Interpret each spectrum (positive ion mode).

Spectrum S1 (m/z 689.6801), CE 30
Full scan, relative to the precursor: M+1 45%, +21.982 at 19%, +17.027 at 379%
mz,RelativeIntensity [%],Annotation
81.0700,54,C6H9+
83.0853,72,C6H11+
85.1012,12,C6H13+
88.1121,7,
89.0598,17,
95.0854,100,C7H11+
97.0648,7,C6H9O+
97.1010,62,C7H13+
109.1010,94,C8H13+
111.1167,38,C8H15+
121.1013,10,C9H13+
123.1165,44,C9H15+
125.1326,17,C9H17+
137.1323,27,C10H17+
149.1325,8,C11H17+
151.1486,13,C11H19+
165.1640,11,C12H21+
209.1890,5,C14H25O+
265.2534,11,
389.4148,19,
407.4285,6,
668.6812,6,
Assignment: Tentative composition C46H89O3+. Retention 20.5 min.

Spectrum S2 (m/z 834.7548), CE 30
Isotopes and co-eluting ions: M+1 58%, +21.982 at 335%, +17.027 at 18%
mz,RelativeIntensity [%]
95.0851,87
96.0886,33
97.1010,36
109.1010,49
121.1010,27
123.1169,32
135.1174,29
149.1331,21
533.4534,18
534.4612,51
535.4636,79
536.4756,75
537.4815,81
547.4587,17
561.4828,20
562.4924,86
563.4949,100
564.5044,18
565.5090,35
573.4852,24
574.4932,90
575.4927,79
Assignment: Ion formula C52H100NO6+; adduct and structure open. Retention 20.5 min.

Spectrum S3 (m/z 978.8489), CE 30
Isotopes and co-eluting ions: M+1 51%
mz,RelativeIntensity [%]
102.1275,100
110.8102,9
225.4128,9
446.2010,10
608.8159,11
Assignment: Tentative composition C63H112NO6+. Retention 20.6 min.

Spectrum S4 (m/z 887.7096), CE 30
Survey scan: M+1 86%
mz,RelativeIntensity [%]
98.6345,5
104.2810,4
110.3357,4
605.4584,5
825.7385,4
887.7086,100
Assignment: Tentative composition C56H96NaO6+. A better scan would help confirm this. Retention 20.5 min.

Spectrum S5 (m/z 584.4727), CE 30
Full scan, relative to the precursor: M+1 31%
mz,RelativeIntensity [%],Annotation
88.1122,20,
89.0595,100,C4H9O2+
106.0073,13,
133.0857,94,C6H13O3+
169.8779,12,
177.1126,25,C8H17O4+
313.7785,14,
371.2264,26,C16H35O9+
Assignment: [M+NH4]+ of C30H62O9; a weak lead is CCCCCCCCCCCCCCOCCOCCOCCOCCOCCOCCOCCOCCO or something close to it. Likely class: Organooxygen compounds. Retention 20.6 min.
Candidates for C30H62O9 [M+NH4]+, with the chance of each: 0.59 CCCCCCCCCCCCCCOCCOCCOCCOCCOCCOCCOCCOCCO; 0.41 other

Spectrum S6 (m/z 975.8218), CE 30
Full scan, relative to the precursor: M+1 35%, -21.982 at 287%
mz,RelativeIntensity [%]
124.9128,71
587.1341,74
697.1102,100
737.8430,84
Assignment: Tentative composition C63H108NO6+. What was isolated is the M+1 isotope of that ion. Retention 20.6 min.

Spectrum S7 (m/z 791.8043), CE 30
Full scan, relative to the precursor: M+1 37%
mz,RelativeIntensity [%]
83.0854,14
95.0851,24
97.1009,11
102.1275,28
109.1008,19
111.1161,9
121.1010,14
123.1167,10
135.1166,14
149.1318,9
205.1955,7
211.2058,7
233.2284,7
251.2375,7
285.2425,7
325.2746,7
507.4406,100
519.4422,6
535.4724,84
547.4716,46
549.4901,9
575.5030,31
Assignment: Low-mass fragments fit 149.1318 C11H17+, 135.1166 C10H15+, 123.1167 C9H15+, 121.1010 C9H13+, 109.1008 C8H13+, 102.1275 C6H16N+, 97.1009 C7H13+, 95.0851 C7H11+, 83.0854 C6H11+. Formula: undetermined. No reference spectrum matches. Retention 20.5 min.

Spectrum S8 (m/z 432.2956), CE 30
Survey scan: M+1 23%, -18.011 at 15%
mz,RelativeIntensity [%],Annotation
71.0296,12,
88.1118,100,C5H14N+
93.0407,9,
102.1276,31,C6H16N+
138.8641,9,
159.0654,14,C7H11O4+
Assignment: Tentative composition C22H42NO7+. Retention 20.5 min.
Candidates for C22H38O7 [M+NH4]+, with the chance of each: 0.14 Ascorbyl palmitate, CCCCCCCCCCCCCCCC(=O)OCC(O)C1OC(=O)C(O)=C1O; 0.86 other

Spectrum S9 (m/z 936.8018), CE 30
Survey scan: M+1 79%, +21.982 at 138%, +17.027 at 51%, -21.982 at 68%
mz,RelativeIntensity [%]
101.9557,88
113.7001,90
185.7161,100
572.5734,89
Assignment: Ion formula C60H106NO6+; adduct and structure open. A better scan would help confirm this. Much of the strong signal is not assigned to this ion. Retention 20.5 min.

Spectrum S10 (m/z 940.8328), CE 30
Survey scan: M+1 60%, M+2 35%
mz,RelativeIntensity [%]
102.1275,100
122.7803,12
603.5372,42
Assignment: Tentative composition C60H110NO6+. Retention 20.5 min.

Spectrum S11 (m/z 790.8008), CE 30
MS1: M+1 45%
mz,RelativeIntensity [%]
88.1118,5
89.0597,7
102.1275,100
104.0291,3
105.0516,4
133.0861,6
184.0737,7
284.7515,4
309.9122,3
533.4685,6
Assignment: Low-mass fragments fit 133.0861 C6H13O3+, 102.1275 C6H16N+, 89.0597 C4H9O2+, 88.1118 C5H14N+. Formula: undetermined. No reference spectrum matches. Retention 20.5 min.

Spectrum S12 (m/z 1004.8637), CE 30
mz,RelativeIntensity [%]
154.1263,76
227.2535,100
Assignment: Tentative composition C65H114NO6+. A better scan would help confirm this. Much of the strong signal is not assigned to this ion. Retention 20.5 min.

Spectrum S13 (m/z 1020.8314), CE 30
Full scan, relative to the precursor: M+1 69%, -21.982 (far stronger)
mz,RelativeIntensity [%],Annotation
127.5845,14,
332.2885,37,
430.2678,100,C20H42NNaO5P+
Assignment: [M+Na]+ of C59H116NO8P; a weak lead is CCCCCCCCC=CCCCCCCCCOCC(COP(=O)(O)OCCNC(=O)CCCCCCCCCCCCCCCCC)OC(=O)CCCCCCCCCCCCCCCCC or something close to it. This ion alone may not settle the call. Retention 20.5 min.

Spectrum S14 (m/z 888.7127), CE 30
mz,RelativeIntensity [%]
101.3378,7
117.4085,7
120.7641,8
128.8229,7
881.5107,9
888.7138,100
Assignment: Tentative composition C56H96NaO6+. What was isolated is the M+1 isotope of that ion. The spectrum may be mixed. Retention 20.5 min.

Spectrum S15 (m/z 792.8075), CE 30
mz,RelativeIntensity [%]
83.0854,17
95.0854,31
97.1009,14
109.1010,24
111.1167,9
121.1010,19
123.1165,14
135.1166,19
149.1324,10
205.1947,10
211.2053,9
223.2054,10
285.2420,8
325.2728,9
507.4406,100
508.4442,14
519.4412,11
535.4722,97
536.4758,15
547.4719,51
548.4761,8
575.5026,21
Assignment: Low-mass fragments fit 149.1324 C11H17+, 135.1166 C10H15+, 123.1165 C9H15+, 121.1010 C9H13+, 111.1167 C8H15+, 109.1010 C8H13+, 97.1009 C7H13+, 95.0854 C7H11+, 83.0854 C6H11+. Formula: undetermined. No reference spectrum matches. The spectrum may be mixed. Retention 20.5 min.

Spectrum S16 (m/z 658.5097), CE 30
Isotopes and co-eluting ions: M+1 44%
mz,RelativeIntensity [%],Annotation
88.1122,19,
89.0596,100,C4H9O2+
102.1284,15,
104.9463,12,
133.0857,96,C6H13O3+
177.1120,39,C8H17O4+
281.0060,13,
417.3462,10,
457.4174,11,
Assignment: Tentative composition C33H72NO11+. Likely class: Organooxygen compounds. Retention 20.5 min.
Candidates for C33H68O11 [M+NH4]+, with the chance of each: 0.16 C13-Alcohol-10-ethoxylate, CCCCCCCCCCCCCOCCOCCOCCOCCOCCOCCOCCOCCOCCOCCO; 0.84 other

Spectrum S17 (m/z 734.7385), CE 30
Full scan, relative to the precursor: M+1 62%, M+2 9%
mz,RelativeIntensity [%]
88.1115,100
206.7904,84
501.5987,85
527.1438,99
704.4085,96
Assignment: Tentative composition C48H96NO3+. This ion alone may not settle the call. Much of the strong signal is not assigned to this ion. Retention 20.5 min.

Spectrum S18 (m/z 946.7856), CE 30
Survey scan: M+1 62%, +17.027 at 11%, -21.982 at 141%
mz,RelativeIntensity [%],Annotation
105.0702,57,C8H9+
119.0854,55,C9H11+
121.1016,75,C9H13+
133.1014,54,C10H13+
135.1171,70,C10H15+
145.1016,43,C11H13+
161.1333,59,
201.1647,50,
309.8891,51,
339.2906,55,C24H37N+•
627.5373,70,C44H69NO+•
628.5381,100,
Assignment: Ion formula C61H104NO6+; adduct and structure open. Likely class: Glycerolipids. Retention 20.6 min.

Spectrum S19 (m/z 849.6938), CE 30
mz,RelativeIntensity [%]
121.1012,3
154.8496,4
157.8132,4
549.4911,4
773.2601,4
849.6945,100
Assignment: Tentative composition C53H94NaO6+. This ion alone may not settle the call. The spectrum may be mixed. Retention 20.6 min.

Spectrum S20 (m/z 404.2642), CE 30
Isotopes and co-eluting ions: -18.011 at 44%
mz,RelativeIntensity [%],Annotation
88.1120,100,C5H14N+
102.1278,25,C6H16N+
347.7328,13,
387.3655,13,
Assignment: Tentative composition C20H38NO7+. A better scan would help confirm this. Retention 20.6 min.

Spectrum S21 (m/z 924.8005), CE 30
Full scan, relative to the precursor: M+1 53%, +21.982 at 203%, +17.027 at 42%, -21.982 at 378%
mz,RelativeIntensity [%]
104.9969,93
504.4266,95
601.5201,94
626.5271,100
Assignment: Ion formula C57H107NNaO6+; adduct and structure open. This ion alone may not settle the call. Retention 20.5 min.

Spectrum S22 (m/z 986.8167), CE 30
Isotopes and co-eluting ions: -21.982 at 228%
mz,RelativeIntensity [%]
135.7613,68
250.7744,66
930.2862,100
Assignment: Tentative composition C64H108NO6+. A better scan would help confirm this. Much of the strong signal is not assigned to this ion. Retention 20.6 min.

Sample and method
Source: Caenorhabditis elegans
Acquired on: Thermo Orbitrap ID-X Tribrid
Run details: medium: NGM plates with OP50, 51 mM NaCl; method: positive mode lipidomics, C18; genotype: osm-8(dr170) mutant; material: whole worms (day 1 adults); time: day 1 adult; sample source: C.Elegans tissue
Data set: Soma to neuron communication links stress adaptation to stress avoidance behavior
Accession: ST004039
